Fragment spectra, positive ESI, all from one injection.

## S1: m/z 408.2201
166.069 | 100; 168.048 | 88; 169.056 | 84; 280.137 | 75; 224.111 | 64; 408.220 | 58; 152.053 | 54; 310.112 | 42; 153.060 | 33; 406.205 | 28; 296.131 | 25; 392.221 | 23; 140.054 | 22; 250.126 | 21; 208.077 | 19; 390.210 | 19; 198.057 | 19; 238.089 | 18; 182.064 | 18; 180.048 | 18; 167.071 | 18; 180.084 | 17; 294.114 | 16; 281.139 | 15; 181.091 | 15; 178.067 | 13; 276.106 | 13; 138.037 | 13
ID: Ranked ion formulas (unconfirmed): C22H34NO4S+, score 0.80. The first would be C22H33NO4S as [M+H]+. If C22H34NO4S+: fragment formulas: 390.210 C22H32NO3S+, 310.112 C15H20NO4S+, 296.131 C15H22NO3S+, 294.114 C15H20NO3S+, 280.137 C15H22NO2S+, 276.106 C15H18NO2S+, 250.126 C14H20NOS+, 238.089 C12H16NO2S+, 198.057 C9H12NO2S+, 182.064 C9H12NOS+, 180.048 C9H10NOS+. Precursor loses H2O to 390.210. Retention 381 s.

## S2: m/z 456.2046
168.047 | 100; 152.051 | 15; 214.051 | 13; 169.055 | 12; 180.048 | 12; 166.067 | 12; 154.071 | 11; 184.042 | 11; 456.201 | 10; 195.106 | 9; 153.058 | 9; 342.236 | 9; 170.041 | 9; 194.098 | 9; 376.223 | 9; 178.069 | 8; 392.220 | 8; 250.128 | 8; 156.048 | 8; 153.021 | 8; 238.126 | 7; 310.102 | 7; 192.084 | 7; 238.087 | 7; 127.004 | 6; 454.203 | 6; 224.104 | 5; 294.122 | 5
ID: Ranked ion formulas (unconfirmed): C22H34NO7S+, score 0.39. Retention 416 s.

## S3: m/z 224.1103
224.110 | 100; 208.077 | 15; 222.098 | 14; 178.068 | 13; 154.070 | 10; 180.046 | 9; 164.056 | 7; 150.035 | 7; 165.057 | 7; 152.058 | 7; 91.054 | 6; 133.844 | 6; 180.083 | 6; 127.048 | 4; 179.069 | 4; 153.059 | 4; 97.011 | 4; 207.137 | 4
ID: Tentative composition C12H18NOS+. This scan alone may not settle the call. Retention 388 s.

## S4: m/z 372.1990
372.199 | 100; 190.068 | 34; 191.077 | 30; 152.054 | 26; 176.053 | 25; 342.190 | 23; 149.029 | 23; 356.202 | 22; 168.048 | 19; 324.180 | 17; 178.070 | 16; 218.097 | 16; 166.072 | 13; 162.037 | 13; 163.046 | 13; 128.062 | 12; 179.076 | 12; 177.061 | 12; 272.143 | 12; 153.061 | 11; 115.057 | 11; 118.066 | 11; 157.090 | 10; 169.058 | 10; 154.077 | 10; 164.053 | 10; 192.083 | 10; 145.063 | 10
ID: Precursor loses CH2O to 342.190. By mass alone: 118.066 C8H8N+. Retention 410 s.

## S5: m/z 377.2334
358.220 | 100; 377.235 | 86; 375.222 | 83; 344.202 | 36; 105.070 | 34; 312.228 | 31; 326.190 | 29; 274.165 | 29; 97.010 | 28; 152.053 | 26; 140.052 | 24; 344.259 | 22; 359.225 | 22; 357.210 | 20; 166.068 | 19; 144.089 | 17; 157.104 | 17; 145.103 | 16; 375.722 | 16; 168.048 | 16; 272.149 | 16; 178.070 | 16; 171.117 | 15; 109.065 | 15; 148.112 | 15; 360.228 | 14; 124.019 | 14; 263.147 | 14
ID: Tentative composition C22H33O5+. Retention 402 s.

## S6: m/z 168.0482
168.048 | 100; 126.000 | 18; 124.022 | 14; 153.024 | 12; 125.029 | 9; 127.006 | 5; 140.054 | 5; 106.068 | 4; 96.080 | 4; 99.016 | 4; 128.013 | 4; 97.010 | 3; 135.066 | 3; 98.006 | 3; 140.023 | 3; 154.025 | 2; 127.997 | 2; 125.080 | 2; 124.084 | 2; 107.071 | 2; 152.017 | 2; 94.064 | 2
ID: Likely formula C8H9NOS ([M+H]+, ion C8H10NOS+). Class: Azoles. Retention 383 s.
Ranked candidates for C8H9NOS [M+H]+: 18% 2-(2-methylcyclopropyl)-1,3-thiazole-5-carbaldehyde, CC1CC1c1ncc(C=O)s1 | 4% 2-(2-methylcyclopropyl)-1,3-thiazole-4-carbaldehyde, CC1CC1c1nc(C=O)cs1 | 3% 2-(cyclopropylmethyl)-1,3-thiazole-5-carbaldehyde, O=Cc1cnc(CC2CC2)s1 | 75% none of these
Peak assignments: 94.064: C6H8N+ (loss of C2H2OS) | 96.080: C6H10N+ (loss of C2OS) | 97.010: C5H5S+ (loss of C3H5NO) | 98.006: C4H4NS+ (loss of C4H6O) | 124.022: C6H6NS+ (loss of C2H4O) | 125.029: C6H7NS+• | 126.000: C5H4NOS+ (loss of C3H6) | 152.017: C7H6NOS+ (loss of CH4) | 153.024: C7H7NOS+•

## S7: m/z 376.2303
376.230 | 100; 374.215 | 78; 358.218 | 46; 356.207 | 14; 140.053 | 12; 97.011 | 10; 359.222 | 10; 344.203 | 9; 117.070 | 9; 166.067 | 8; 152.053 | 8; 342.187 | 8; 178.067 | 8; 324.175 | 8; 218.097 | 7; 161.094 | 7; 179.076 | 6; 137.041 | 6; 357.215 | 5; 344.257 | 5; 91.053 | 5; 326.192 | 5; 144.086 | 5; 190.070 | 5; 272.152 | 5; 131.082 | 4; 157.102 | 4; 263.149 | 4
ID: Ranked ion formulas (unconfirmed): C22H34NO2S+, score 0.43. Precursor loses H2O to 358.218, CH4O to 344.203. By mass alone: 157.102 C12H13+, 117.070 C9H9+. Retention 409 s.

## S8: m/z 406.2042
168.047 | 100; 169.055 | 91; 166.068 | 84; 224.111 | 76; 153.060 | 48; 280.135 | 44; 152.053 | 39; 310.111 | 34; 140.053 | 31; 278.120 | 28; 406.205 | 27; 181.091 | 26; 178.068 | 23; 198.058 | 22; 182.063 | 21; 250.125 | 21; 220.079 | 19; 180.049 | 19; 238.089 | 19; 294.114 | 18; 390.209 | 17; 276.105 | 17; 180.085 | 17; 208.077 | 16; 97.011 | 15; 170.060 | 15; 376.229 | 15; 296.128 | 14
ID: Likely formula C22H31NO4S ([M+H]+, ion C22H32NO4S+). Retention 392 s.
Peak assignments: 97.011: C5H5S+ | 169.055: C8H11NOS+• | 180.049: C9H10NOS+ | 181.091: C10H15NS+• | 182.063: C9H12NOS+ | 198.058: C9H12NO2S+ | 220.079: C12H14NOS+ (loss of C10H18O3) | 238.089: C12H16NO2S+ (loss of C10H16O2) | 250.125: C14H20NOS+ (loss of C8H12O3) | 276.105: C15H18NO2S+ (loss of C7H14O2) | 278.120: C15H20NO2S+ (loss of C7H12O2) | 280.135: C15H22NO2S+ (loss of C7H10O2) | 294.114: C15H20NO3S+ (loss of C7H12O) | 310.111: C15H20NO4S+ (loss of C7H12) | 406.205: C22H32NO4S+ precursor

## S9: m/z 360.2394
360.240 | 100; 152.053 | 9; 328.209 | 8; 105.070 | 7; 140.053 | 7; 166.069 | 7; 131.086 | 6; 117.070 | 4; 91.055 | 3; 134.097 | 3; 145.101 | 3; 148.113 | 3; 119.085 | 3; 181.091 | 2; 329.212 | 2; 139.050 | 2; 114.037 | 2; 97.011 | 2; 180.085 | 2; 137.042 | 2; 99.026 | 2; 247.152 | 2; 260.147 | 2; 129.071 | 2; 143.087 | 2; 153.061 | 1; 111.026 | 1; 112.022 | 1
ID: By mass alone: 148.113 C10H14N+, 145.101 C11H13+, 139.050 C6H7N2O2+, 134.097 C9H12N+, 131.086 C10H11+, 129.071 C10H9+, 119.085 C9H11+, 117.070 C9H9+, 105.070 C8H9+, 91.055 C7H7+. Retention 387 s.

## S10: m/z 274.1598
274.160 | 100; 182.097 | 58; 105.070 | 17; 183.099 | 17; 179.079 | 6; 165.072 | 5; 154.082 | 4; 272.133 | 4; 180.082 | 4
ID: Likely formula C20H19N ([M+H]+, ion C20H20N+). Class: Benzene and substituted derivatives. This scan alone may not settle the call. Retention 414 s.
Peak assignments: 105.070: C8H9+ (loss of C12H11N) | 182.097: C13H12N+ (loss of C7H8) | 274.160: C20H20N+ precursor

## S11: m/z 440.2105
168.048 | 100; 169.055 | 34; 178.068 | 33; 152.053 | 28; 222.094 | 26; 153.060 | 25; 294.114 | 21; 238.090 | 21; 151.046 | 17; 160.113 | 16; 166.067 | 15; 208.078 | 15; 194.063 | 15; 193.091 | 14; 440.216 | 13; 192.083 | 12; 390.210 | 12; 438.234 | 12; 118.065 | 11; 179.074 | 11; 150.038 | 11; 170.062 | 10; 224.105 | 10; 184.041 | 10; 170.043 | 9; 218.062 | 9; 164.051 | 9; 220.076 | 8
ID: Ranked ion formulas (unconfirmed): C22H34NO6S+, score 0.40. By mass alone: 160.113 C11H14N+, 118.065 C8H8N+. Retention 383 s.

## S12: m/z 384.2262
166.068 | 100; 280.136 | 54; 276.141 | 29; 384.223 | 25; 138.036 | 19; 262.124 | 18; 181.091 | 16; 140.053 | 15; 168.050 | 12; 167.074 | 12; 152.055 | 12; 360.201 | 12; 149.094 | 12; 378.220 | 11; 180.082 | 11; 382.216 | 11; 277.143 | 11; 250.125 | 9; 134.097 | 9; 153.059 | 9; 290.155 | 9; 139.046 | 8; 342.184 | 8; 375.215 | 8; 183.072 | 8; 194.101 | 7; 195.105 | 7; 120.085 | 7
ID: By mass alone: 134.097 C9H12N+. Retention 394 s.

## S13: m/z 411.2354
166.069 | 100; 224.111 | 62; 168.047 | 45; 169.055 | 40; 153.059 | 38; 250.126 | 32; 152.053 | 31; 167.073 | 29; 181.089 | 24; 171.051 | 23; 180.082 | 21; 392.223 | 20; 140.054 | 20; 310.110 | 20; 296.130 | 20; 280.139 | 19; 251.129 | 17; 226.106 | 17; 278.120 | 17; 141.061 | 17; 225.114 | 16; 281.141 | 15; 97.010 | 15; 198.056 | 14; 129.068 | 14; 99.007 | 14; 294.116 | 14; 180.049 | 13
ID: Unknown. Retention 398 s.

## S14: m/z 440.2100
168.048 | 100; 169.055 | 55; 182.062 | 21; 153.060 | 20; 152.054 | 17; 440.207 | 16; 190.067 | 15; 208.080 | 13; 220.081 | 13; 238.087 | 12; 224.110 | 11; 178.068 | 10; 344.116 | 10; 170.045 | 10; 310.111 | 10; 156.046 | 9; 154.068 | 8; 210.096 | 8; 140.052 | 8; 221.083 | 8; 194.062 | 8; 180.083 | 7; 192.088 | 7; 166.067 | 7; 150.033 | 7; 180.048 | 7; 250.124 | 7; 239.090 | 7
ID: Ranked ion formulas (unconfirmed): C22H34NO6S+, score 0.48. Retention 415 s.

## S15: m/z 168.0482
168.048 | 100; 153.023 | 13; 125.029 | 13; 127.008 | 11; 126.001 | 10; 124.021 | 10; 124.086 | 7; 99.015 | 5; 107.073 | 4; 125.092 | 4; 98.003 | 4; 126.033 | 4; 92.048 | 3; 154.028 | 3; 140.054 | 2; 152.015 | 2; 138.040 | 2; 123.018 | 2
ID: Ranked ion formulas (unconfirmed): C8H10NOS+, score 0.81. The first would be C8H9NOS as [M+H]+. If C8H10NOS+: fragments: 126.001 C5H4NOS+, 124.021 C6H6NS+. Precursor loses C3H6 to 126.001. Retention 415 s.

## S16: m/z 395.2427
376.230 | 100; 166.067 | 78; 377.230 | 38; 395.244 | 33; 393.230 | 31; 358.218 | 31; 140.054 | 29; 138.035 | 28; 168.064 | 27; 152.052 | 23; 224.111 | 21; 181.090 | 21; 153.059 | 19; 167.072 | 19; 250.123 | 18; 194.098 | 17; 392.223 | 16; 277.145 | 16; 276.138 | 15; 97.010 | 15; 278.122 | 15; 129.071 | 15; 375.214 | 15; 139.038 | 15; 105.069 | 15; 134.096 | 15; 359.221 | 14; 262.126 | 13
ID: Tentative composition C22H35O6+. This ion alone may not settle the call. Some main peaks are unassigned, so the spectrum may be mixed. Retention 410 s.

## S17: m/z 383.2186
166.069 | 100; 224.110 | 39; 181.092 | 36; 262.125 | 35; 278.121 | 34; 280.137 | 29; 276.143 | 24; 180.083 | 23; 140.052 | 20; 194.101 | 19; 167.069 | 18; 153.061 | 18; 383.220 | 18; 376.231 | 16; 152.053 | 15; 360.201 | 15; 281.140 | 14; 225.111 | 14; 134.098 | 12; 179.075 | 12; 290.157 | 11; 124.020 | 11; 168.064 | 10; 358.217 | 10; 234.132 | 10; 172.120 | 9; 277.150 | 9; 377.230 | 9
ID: Tentative composition C22H32NaO4+. This scan alone may not settle the call. Some main peaks are unassigned, so the spectrum may be mixed. Retention 410 s.

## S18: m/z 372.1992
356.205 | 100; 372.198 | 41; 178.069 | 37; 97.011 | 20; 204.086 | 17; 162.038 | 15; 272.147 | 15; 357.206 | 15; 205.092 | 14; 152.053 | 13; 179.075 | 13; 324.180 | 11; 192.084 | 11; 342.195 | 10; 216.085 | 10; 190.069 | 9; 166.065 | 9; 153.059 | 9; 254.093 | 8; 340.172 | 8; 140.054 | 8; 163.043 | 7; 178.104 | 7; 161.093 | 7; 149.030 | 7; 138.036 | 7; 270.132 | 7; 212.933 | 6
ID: Ranked ion formulas (unconfirmed): C22H30NO2S+, score 0.32. Retention 381 s.

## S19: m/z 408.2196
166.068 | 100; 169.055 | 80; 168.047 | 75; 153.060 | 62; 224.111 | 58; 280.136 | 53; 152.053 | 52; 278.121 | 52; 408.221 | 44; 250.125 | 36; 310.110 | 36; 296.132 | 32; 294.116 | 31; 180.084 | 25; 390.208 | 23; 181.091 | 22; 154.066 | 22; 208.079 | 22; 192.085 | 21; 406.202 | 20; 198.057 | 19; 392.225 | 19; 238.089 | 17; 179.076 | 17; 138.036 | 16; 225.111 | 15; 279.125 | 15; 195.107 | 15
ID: Ranked ion formulas (unconfirmed): C22H34NO4S+, score 0.74. The first would be C22H33NO4S as [M+H]+. If C22H34NO4S+: assigned ions: 390.208 C22H32NO3S+, 310.110 C15H20NO4S+, 296.132 C15H22NO3S+, 294.116 C15H20NO3S+, 280.136 C15H22NO2S+, 278.121 C15H20NO2S+, 250.125 C14H20NOS+, 238.089 C12H16NO2S+, 198.057 C9H12NO2S+, 192.085 C11H14NS+. Precursor loses H2O to 390.208. Retention 415 s.

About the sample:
Sample origin: Cyanobacteria
Mass spectrometer: maXis
Study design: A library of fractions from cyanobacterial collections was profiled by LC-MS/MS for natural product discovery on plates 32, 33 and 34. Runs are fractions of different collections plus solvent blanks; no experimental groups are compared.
Project: Cyanobacteria Plate 32 33 34
Accession: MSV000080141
